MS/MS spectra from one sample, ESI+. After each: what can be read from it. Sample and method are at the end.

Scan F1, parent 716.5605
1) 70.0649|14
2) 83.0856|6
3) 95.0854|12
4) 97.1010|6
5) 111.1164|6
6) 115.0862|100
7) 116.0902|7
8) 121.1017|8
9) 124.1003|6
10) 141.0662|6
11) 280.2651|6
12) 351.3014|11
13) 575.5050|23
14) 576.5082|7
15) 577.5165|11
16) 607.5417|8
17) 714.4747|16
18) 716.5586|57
Tentative composition C40H79NO7P+. This spectrum alone may not be enough to confirm it. It comes off at 20.8 min.

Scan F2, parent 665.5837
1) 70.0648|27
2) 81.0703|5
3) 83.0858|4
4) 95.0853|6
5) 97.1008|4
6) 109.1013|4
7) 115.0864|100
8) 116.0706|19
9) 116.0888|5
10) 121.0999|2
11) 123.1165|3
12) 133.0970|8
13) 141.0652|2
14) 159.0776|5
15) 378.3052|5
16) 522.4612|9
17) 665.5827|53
[M+H]+ of C40H76N2O5; a weak lead is CCCCCCCCCC=CCCCCCCCCCC(=O)OC(CCCCCC)CCCCCCC(=O)NC(CCCN)C(=O)O or something close to it. Class: Carboxylic acids and derivatives. (p = 0.53). It comes off at 20.8 min.
Fragment ions: m/z 70.0648 C4H8N+; m/z 81.0703 C6H9+; m/z 83.0858 C6H11+; m/z 95.0853 C7H11+; m/z 115.0864 C5H11N2O+; m/z 116.0706 C5H10NO2+; m/z 133.0970 C5H13N2O2+; m/z 665.5827 precursor

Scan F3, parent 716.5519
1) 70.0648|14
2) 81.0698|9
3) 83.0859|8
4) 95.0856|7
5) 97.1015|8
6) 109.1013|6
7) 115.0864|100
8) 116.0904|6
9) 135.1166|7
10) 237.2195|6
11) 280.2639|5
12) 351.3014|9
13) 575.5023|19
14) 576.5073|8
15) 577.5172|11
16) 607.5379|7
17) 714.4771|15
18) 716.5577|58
By mass alone: 135.1166 C10H15+, 115.0864 C5H11N2O+, 109.1013 C8H13+, 97.1015 C7H13+, 95.0856 C7H11+, 83.0859 C6H11+, 81.0698 C6H9+, 70.0648 C4H8N+. It comes off at 20.8 min.

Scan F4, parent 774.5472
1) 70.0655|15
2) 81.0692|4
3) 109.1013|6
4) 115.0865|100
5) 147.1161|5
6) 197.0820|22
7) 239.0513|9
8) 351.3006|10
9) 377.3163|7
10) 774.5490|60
By mass alone: 147.1161 C11H15+, 115.0865 C5H11N2O+, 109.1013 C8H13+, 70.0655 C4H8N+. Commonly read as 70.0655 (proline immonium), though other structures fit. It comes off at 20.8 min.

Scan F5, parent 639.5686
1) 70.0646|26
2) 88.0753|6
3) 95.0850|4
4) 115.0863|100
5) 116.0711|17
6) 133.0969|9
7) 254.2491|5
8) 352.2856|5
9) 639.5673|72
[M+H]+ of C38H74N2O5; a weak lead is 5-amino-2-(7-henicosanoyloxydodecanoylamino)pentanoic acid, CCCCCCCCCCCCCCCCCCCCC(=O)OC(CCCCC)CCCCCC(=O)NC(CCCN)C(=O)O or something close to it. Class: Carboxylic acids and derivatives. (p = 0.52). It comes off at 20.8 min.
Fragment ions: m/z 70.0646 C4H8N+; m/z 88.0753 C4H10NO+; m/z 95.0850 C7H11+; m/z 115.0863 C5H11N2O+; m/z 116.0711 C5H10NO2+; m/z 133.0969 C5H13N2O2+; m/z 352.2856 C21H38NO3+; m/z 639.5673 precursor

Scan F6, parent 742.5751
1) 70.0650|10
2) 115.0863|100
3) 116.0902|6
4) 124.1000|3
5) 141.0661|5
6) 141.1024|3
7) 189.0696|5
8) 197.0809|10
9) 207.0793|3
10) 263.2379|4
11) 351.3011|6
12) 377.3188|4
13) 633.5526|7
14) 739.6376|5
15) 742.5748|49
By mass alone: 115.0863 C5H11N2O+, 70.0650 C4H8N+. It comes off at 20.8 min.

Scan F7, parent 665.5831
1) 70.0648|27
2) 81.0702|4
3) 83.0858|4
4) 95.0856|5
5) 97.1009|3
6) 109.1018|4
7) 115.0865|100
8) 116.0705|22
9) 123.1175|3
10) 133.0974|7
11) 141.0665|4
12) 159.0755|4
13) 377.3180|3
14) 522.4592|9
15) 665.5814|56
[M+H]+ of C40H76N2O5; a weak lead is CCCCCCCCCC=CCCCCCCCCCC(=O)OC(CCCCCC)CCCCCCC(=O)NC(CCCN)C(=O)O or something close to it. Class: Carboxylic acids and derivatives. (p = 0.52). It comes off at 20.8 min.
Fragment ions: m/z 70.0648 C4H8N+; m/z 83.0858 C6H11+; m/z 95.0856 C7H11+; m/z 115.0865 C5H11N2O+; m/z 116.0705 C5H10NO2+; m/z 133.0974 C5H13N2O2+; m/z 665.5814 precursor

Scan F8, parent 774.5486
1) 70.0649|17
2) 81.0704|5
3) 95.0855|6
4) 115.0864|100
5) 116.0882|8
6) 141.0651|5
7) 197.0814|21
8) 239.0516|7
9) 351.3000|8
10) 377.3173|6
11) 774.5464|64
By mass alone: 115.0864 C5H11N2O+, 95.0855 C7H11+, 70.0649 C4H8N+. Commonly read as 70.0649 (proline immonium), though other structures fit. It comes off at 20.8 min.

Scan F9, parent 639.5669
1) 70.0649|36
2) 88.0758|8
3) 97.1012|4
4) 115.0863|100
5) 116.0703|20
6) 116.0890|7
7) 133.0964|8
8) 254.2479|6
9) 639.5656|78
[M+H]+ of C38H74N2O5; a weak lead is 5-amino-2-(7-henicosanoyloxydodecanoylamino)pentanoic acid, CCCCCCCCCCCCCCCCCCCCC(=O)OC(CCCCC)CCCCCC(=O)NC(CCCN)C(=O)O or something close to it. Class: Carboxylic acids and derivatives. (p = 0.52). It comes off at 20.9 min.
Fragment ions: m/z 70.0649 C4H8N+; m/z 88.0758 C4H10NO+; m/z 97.1012 C7H13+; m/z 115.0863 C5H11N2O+; m/z 116.0703 C5H10NO2+; m/z 133.0964 C5H13N2O2+; m/z 254.2479 C16H32NO+; m/z 639.5656 precursor

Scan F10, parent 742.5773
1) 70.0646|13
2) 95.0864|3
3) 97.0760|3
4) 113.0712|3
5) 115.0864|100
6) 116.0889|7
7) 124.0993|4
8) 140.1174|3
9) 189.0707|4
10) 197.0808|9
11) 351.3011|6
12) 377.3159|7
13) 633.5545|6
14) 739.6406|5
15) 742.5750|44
By mass alone: 115.0864 C5H11N2O+, 70.0646 C4H8N+. It comes off at 20.9 min.

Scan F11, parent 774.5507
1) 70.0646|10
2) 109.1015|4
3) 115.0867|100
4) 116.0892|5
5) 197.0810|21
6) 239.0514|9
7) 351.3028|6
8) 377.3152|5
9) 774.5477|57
By mass alone: 115.0867 C5H11N2O+, 70.0646 C4H8N+. It comes off at 20.9 min.

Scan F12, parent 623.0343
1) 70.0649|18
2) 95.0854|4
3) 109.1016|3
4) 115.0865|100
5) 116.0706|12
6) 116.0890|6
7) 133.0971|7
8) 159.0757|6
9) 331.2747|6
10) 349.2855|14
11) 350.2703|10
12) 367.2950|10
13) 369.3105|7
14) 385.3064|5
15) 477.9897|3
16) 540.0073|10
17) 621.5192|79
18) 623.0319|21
By mass alone: 159.0757 C6H11N2O3+, 133.0971 C5H13N2O2+, 116.0706 C5H10NO2+, 115.0865 C5H11N2O+, 70.0649 C4H8N+. Commonly read as 70.0649 (proline immonium), though other structures fit. It comes off at 20.9 min.

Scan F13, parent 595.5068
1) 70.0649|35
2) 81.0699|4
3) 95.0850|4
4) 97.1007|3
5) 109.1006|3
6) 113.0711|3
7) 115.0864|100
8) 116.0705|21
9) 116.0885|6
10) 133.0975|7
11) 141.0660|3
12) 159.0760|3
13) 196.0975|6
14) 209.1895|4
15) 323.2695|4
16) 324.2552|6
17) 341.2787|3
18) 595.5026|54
Likely formula C35H66N2O5 ([M+H]+, ion C35H67N2O5+). Class: Carboxylic acids and derivatives. (p = 0.98). It comes off at 20.9 min.
Ranked candidates for C35H66N2O5 [M+H]+: CCCCCCC=CCCCCCCCC(=O)OC(CCCCCC)CCCCCCC(=O)NC(CCCN)C(=O)O (30%); CCCCC=CCCCCCCCC(=O)OC(CCCCCCCC)CCCCCCC(=O)NC(CCCN)C(=O)O (7%); other (63%)
Fragment ions: m/z 70.0649 C4H8N+; m/z 95.0850 C7H11+; m/z 115.0864 C5H11N2O+; m/z 116.0705 C5H10NO2+; m/z 133.0975 C5H13N2O2+; m/z 196.0975 C10H14NO3+; m/z 595.5026 precursor

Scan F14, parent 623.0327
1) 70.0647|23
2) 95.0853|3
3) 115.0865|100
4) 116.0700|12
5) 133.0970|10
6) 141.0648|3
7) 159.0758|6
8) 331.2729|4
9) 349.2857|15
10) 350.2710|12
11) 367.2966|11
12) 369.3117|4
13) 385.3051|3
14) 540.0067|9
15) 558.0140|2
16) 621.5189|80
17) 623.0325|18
By mass alone: 159.0758 C6H11N2O3+, 133.0970 C5H13N2O2+, 116.0700 C5H10NO2+, 115.0865 C5H11N2O+, 70.0647 C4H8N+. Commonly read as 70.0647 (proline immonium), though other structures fit. It comes off at 20.9 min.

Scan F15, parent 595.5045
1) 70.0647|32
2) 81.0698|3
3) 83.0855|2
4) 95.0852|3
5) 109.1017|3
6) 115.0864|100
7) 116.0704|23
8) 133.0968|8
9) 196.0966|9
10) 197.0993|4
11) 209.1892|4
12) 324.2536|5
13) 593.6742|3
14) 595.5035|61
Likely formula C35H66N2O5 ([M+H]+, ion C35H67N2O5+). Class: Carboxylic acids and derivatives. (p = 0.98). It comes off at 20.9 min.
Ranked candidates for C35H66N2O5 [M+H]+: CCCCCCC=CCCCCCCCC(=O)OC(CCCCCC)CCCCCCC(=O)NC(CCCN)C(=O)O (30%); CCCCC=CCCCCCCCC(=O)OC(CCCCCCCC)CCCCCCC(=O)NC(CCCN)C(=O)O (7%); other (63%)
Fragment ions: m/z 70.0647 C4H8N+; m/z 115.0864 C5H11N2O+; m/z 116.0704 C5H10NO2+; m/z 133.0968 C5H13N2O2+; m/z 196.0966 C10H14NO3+; m/z 209.1892 C14H25O+; m/z 324.2536 C19H34NO3+; m/z 595.5035 precursor

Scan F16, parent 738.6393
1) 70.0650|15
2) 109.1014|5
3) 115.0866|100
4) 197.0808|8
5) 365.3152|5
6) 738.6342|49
By mass alone: 115.0866 C5H11N2O+, 70.0650 C4H8N+. It comes off at 20.9 min.

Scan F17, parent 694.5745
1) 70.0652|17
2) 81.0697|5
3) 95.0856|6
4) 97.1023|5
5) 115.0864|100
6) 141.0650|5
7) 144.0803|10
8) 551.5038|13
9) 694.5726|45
By mass alone: 144.0803 C10H10N+, 115.0864 C5H11N2O+, 95.0856 C7H11+, 70.0652 C4H8N+. Commonly read as 70.0652 (proline immonium), though other structures fit. Tentative formulas, best first: C40H76N3O6+, score 0.25. It comes off at 20.9 min.

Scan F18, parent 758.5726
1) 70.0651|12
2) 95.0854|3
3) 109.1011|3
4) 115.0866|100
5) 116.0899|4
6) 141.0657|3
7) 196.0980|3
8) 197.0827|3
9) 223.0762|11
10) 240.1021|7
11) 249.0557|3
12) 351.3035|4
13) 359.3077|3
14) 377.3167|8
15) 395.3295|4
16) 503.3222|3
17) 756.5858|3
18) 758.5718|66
By mass alone: 115.0866 C5H11N2O+, 70.0651 C4H8N+. It comes off at 21.0 min.

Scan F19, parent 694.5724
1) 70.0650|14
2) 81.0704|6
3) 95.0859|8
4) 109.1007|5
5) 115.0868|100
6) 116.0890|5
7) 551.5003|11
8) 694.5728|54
By mass alone: 115.0868 C5H11N2O+, 109.1007 C8H13+, 95.0859 C7H11+, 81.0704 C6H9+, 70.0650 C4H8N+. It comes off at 21.0 min.

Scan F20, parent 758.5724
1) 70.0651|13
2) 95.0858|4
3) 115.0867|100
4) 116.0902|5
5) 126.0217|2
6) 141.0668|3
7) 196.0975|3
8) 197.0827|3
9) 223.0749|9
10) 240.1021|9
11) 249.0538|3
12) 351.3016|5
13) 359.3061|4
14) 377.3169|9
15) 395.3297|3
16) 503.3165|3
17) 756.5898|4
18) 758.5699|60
By mass alone: 115.0867 C5H11N2O+, 70.0651 C4H8N+. It comes off at 21.0 min.

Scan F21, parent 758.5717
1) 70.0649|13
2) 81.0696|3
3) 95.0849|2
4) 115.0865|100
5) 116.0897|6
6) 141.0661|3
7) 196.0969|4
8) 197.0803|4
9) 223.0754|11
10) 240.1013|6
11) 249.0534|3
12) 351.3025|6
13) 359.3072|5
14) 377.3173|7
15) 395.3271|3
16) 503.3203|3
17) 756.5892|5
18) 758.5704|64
By mass alone: 115.0865 C5H11N2O+, 70.0649 C4H8N+. It comes off at 21.0 min.

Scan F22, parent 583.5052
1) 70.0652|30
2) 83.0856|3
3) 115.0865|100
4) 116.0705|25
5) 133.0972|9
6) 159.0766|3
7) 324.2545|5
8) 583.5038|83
[M+H]+ of C34H66N2O5; a weak lead is CCCCCCCCCCCCCCC(=O)OC(CCCCCC)CCCCCCC(=O)NC(CCCN)C(=O)O or something close to it. Class: Carboxylic acids and derivatives. (p = 0.53). It comes off at 21.0 min.
Ranked candidates for C34H66N2O5 [M+H]+: CCCCCCCCCCCCCCC(=O)OC(CCCCCC)CCCCCCC(=O)NC(CCCN)C(=O)O (15%); CCCCCCCCCCCC(CC(=O)NC(CCCN)C(=O)O)OC(=O)CCCCCCCCCCCC(C)C (in silico) (5%); other (80%)
Fragment ions: m/z 70.0652 C4H8N+; m/z 115.0865 C5H11N2O+; m/z 116.0705 C5H10NO2+; m/z 133.0972 C5H13N2O2+; m/z 583.5038 precursor

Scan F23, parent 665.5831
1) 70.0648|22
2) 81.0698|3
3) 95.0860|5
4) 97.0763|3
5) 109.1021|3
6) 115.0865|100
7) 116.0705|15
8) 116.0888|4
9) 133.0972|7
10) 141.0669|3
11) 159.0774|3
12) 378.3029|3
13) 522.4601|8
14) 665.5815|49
[M+H]+ of C40H76N2O5; a weak lead is CCCCCCCCCC=CCCCCCCCCCC(=O)OC(CCCCCC)CCCCCCC(=O)NC(CCCN)C(=O)O or something close to it. Class: Carboxylic acids and derivatives. (p = 0.53). It comes off at 21.0 min.
Fragment ions: m/z 70.0648 C4H8N+; m/z 95.0860 C7H11+; m/z 115.0865 C5H11N2O+; m/z 116.0705 C5H10NO2+; m/z 133.0972 C5H13N2O2+; m/z 665.5815 precursor

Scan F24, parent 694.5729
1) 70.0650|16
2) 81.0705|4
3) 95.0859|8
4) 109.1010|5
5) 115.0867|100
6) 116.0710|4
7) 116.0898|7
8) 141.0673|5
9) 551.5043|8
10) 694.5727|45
By mass alone: 115.0867 C5H11N2O+, 109.1010 C8H13+, 95.0859 C7H11+, 70.0650 C4H8N+. Commonly read as 70.0650 (proline immonium), though other structures fit. It comes off at 21.0 min.

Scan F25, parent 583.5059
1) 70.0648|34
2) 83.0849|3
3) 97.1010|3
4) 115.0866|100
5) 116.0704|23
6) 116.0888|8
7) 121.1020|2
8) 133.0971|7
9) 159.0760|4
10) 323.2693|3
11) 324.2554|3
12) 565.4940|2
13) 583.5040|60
[M+H]+ of C34H66N2O5; a weak lead is CCCCCCCCCCCCCCC(=O)OC(CCCCCC)CCCCCCC(=O)NC(CCCN)C(=O)O or something close to it. Class: Carboxylic acids and derivatives. (p = 0.53). It comes off at 21.0 min.
Ranked candidates for C34H66N2O5 [M+H]+: CCCCCCCCCCCCCCC(=O)OC(CCCCCC)CCCCCCC(=O)NC(CCCN)C(=O)O (15%); CCCCCCCCCCCC(CC(=O)NC(CCCN)C(=O)O)OC(=O)CCCCCCCCCCCC(C)C (in silico) (5%); other (80%)
Fragment ions: m/z 70.0648 C4H8N+; m/z 115.0866 C5H11N2O+; m/z 116.0704 C5H10NO2+; m/z 133.0971 C5H13N2O2+; m/z 583.5040 precursor

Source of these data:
Source: Vibrio coralliilyticus
Mass spectrometer: impact II
Extract: fresh (wet) material
Material: bacterial culture from coral isolate
MassIVE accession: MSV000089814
